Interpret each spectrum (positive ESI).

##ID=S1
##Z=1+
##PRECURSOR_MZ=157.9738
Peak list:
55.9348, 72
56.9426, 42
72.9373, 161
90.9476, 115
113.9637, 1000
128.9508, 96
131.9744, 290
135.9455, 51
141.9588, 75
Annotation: Likely inorganic or metal-containing ion. (p = 0.80). Elutes at 0.2 min.

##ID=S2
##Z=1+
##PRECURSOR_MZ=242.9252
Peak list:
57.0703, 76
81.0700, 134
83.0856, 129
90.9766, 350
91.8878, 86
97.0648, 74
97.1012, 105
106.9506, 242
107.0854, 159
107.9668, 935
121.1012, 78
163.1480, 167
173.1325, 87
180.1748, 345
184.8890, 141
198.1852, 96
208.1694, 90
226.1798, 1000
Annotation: Likely inorganic or metal-containing ion. This scan alone may not settle the call. (p = 0.78). Elutes at 6.1 min.

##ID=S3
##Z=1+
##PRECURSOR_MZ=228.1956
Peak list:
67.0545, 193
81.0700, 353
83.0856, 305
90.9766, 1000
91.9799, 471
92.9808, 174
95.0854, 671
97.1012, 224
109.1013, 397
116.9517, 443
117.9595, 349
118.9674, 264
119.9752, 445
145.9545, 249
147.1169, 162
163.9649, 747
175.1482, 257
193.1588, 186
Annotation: Best ion formula, uncertain: C13H26NO2+. Some main peaks are unassigned, so the spectrum may be mixed. Elutes at 6.3 min.

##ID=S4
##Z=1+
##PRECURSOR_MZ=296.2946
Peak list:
55.0548, 119 C4H7+
57.0704, 235 C4H9+
60.0449, 153 C2H6NO+
69.0703, 288 C5H9+
71.0859, 203 C5H11+
80.9481, 188
82.9449, 145
83.0857, 302 C6H11+
85.1013, 84 C6H13+
90.9766, 436
95.0858, 80 C7H11+
97.1013, 264 C7H13+
111.1170, 129 C8H15+
232.9280, 134
236.0514, 75
239.1254, 76
254.2844, 254 C17H36N+
296.2947, 1000 precursor
Annotation: Ion formula C19H38NO+; adduct and structure open. (p = 1.00). Elutes at 5.0 min.

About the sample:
MS platform: Q Exactive
This injection: run type: blank
Project: Schizophrenia and aging study
Accession: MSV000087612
